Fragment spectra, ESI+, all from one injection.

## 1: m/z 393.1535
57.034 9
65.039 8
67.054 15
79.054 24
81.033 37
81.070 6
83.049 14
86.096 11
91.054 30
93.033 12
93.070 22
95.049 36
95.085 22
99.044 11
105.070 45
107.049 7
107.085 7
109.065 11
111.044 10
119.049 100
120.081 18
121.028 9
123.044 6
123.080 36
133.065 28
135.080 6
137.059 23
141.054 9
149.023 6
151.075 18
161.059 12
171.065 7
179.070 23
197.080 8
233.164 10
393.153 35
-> By mass alone: 171.065 C8H11O4+, 141.054 C7H9O3+, 135.080 C9H11O+, 123.080 C8H11O+, 123.044 C7H7O2+, 120.081 C8H10N+, 111.044 C6H7O2+, 109.065 C7H9O+, 107.085 C8H11+, 107.049 C7H7O+, 105.070 C8H9+, 99.044 C5H7O2+, 95.085 C7H11+, 95.049 C6H7O+, 93.070 C7H9+, 93.033 C6H5O+, 91.054 C7H7+, 86.096 C5H12N+, 83.049 C5H7O+, 81.070 C6H9+, 81.033 C5H5O+, 79.054 C6H7+, 67.054 C5H7+, 65.039 C5H5+, 57.034 C3H5O+. No confident formula. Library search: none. Elutes at 4.5 min.

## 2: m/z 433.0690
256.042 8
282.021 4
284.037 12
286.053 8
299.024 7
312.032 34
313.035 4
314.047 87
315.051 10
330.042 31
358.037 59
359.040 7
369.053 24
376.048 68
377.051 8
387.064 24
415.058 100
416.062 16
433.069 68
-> Reads as iron adduct ion (FeC18H21N2O7+). Elutes at 4.5 min.

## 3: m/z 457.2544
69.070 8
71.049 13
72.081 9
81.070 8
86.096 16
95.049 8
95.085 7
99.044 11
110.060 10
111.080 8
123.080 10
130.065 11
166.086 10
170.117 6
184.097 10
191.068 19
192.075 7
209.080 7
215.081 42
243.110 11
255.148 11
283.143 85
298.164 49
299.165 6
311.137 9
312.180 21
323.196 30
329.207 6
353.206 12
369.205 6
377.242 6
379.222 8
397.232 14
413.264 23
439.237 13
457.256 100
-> Mass differences fit CO2 to 413.264. By mass alone: 170.117 C9H16NO2+, 130.065 C9H8N+, 123.080 C8H11O+, 111.080 C7H11O+, 110.060 C6H8NO+, 99.044 C5H7O2+, 95.085 C7H11+, 95.049 C6H7O+, 86.096 C5H12N+, 81.070 C6H9+, 72.081 C4H10N+, 71.049 C4H7O+, 69.070 C5H9+. No confident formula. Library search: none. Elutes at 4.5 min.

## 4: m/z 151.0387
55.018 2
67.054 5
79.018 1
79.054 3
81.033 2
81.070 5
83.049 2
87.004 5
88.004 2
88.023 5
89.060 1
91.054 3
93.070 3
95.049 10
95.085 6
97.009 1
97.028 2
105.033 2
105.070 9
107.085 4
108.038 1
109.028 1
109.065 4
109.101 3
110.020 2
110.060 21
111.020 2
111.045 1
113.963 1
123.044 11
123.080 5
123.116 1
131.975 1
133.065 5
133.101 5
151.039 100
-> Ion formula C8H7O3+; adduct and structure open. This scan alone may not settle the call. Elutes at 4.5 min.

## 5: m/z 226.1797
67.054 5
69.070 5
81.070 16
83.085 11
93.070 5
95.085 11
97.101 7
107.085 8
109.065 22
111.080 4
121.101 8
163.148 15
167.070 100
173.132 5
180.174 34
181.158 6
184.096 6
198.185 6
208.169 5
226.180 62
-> Ion formula C13H24NO2+; adduct and structure open. Elutes at 4.5 min.
Assigned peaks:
- m/z 67.054 C5H7+
- m/z 69.070 C5H9+
- m/z 81.070 C6H9+
- m/z 83.085 C6H11+
- m/z 93.070 C7H9+
- m/z 95.085 C7H11+
- m/z 97.101 C7H13+
- m/z 107.085 C8H11+
- m/z 109.065 C7H9O+
- m/z 111.080 C7H11O+
- m/z 163.148 C12H19+ loss of CH5NO2
- m/z 173.132 C13H17+ loss of 2 H2O + NH3
- m/z 180.174 C12H22N+ loss of CH2O2
- m/z 181.158 C12H21O+ loss of CH3NO
- m/z 198.185 C12H24NO+ loss of CO
- m/z 208.169 C13H22NO+ loss of H2O
- m/z 226.180 C13H24NO2+ precursor

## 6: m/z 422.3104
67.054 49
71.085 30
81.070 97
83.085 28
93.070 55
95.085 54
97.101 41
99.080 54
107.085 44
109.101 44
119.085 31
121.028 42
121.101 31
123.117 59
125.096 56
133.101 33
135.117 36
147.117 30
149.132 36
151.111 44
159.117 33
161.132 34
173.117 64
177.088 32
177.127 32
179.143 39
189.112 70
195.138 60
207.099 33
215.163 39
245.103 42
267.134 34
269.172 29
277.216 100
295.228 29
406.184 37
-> Probably MG 18:1;O3, C21H40O7, as [M+NH4]+. Elutes at 4.6 min.
Assigned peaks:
- m/z 67.054 C5H7+
- m/z 71.085 C5H11+
- m/z 81.070 C6H9+
- m/z 83.085 C6H11+
- m/z 93.070 C7H9+
- m/z 95.085 C7H11+
- m/z 97.101 C7H13+
- m/z 99.080 C6H11O+
- m/z 107.085 C8H11+
- m/z 109.101 C8H13+
- m/z 119.085 C9H11+
- m/z 121.028 C7H5O2+
- m/z 123.117 C9H15+
- m/z 125.096 C8H13O+
- m/z 133.101 C10H13+
- m/z 135.117 C10H15+
- m/z 147.117 C11H15+
- m/z 149.132 C11H17+
- m/z 151.111 C10H15O+
- m/z 159.117 C12H15+
- m/z 161.132 C12H17+
- m/z 173.117 C9H17O3+
- m/z 177.127 C12H17O+
- m/z 179.143 C12H19O+
- m/z 189.112 C9H17O4+
- m/z 195.138 C12H19O2+
- m/z 215.163 C12H23O3+
- m/z 277.216 C18H29O2+

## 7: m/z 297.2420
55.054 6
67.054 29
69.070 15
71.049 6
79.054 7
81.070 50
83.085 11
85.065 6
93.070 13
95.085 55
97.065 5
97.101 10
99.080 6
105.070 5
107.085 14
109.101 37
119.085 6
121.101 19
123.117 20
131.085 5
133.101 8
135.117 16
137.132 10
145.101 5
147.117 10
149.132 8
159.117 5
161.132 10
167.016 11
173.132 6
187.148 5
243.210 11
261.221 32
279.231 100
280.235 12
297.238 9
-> Tentatively the lipid FA 18:1;O2 (C18H34O4, [M+H-H2O]+). Elutes at 4.6 min.
Assigned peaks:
- m/z 55.054 C4H7+
- m/z 67.054 C5H7+
- m/z 69.070 C5H9+
- m/z 71.049 C4H7O+
- m/z 79.054 C6H7+
- m/z 81.070 C6H9+
- m/z 83.085 C6H11+
- m/z 85.065 C5H9O+
- m/z 93.070 C7H9+
- m/z 95.085 C7H11+
- m/z 97.065 C6H9O+
- m/z 97.101 C7H13+
- m/z 99.080 C6H11O+
- m/z 105.070 C8H9+
- m/z 107.085 C8H11+
- m/z 109.101 C8H13+
- m/z 119.085 C9H11+
- m/z 123.117 C9H15+
- m/z 131.085 C10H11+
- m/z 133.101 C10H13+
- m/z 135.117 C10H15+
- m/z 137.132 C10H17+
- m/z 145.101 C11H13+
- m/z 147.117 C11H15+
- m/z 149.132 C11H17+
- m/z 159.117 C12H15+
- m/z 161.132 C12H17+
- m/z 243.210 C18H27+ loss of 3 H2O
- m/z 261.221 C18H29O+ loss of 2 H2O
- m/z 279.231 C18H31O2+ loss of H2O
- m/z 297.238 C18H33O3+ precursor

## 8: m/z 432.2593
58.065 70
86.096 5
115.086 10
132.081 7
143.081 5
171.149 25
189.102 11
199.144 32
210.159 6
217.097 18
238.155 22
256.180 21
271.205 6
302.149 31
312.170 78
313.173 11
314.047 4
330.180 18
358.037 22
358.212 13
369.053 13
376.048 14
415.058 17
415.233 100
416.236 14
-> Tentatively Tentoxin, CC(C)CC1NC(=O)C(C)N(C)C(=O)CNC(=O)C(=Cc2ccccc2)N(C)C1=O or a related isomer (C22H30N4O4, [M+NH4]+). Class: Carboxylic acids and derivatives. Elutes at 4.6 min.
Possible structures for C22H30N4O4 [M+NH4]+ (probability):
- Tentoxin, CC(C)CC1NC(=O)C(C)N(C)C(=O)CNC(=O)C(=Cc2ccccc2)N(C)C1=O (0.66)
- none of these (0.34)
Assigned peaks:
- m/z 58.065 C3H8N+
- m/z 86.096 C5H12N+
- m/z 115.086 C5H11N2O+
- m/z 132.081 C9H10N+
- m/z 143.081 C6H11N2O2+
- m/z 171.149 C9H19N2O+
- m/z 189.102 C11H13N2O+
- m/z 199.144 C10H19N2O2+
- m/z 210.159 C11H20N3O+
- m/z 217.097 C12H13N2O2+
- m/z 238.155 C12H20N3O2+
- m/z 256.180 C16H22N3+
- m/z 271.205 C19H27O+
- m/z 302.149 C16H20N3O3+
- m/z 312.170 C18H22N3O2+
- m/z 330.180 C18H24N3O3+
- m/z 358.212 C20H28N3O3+ loss of C2H6N2O
- m/z 415.233 C22H31N4O4+ loss of NH3

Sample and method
Organism or sample type: Alternaria
Instrument: Q Exactive
Study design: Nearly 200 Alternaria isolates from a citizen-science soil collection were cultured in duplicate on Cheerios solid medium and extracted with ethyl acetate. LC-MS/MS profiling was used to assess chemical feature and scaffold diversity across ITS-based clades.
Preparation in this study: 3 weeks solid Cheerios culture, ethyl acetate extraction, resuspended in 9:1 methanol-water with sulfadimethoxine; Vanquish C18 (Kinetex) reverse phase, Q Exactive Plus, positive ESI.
Sample metadata: method: C18 reverse phase, positive ESI, Q Exactive; extract: ethyl acetate; time: 3 weeks; material: fungal culture extract
Dataset: Chemical and Genetic Fungal Diversity
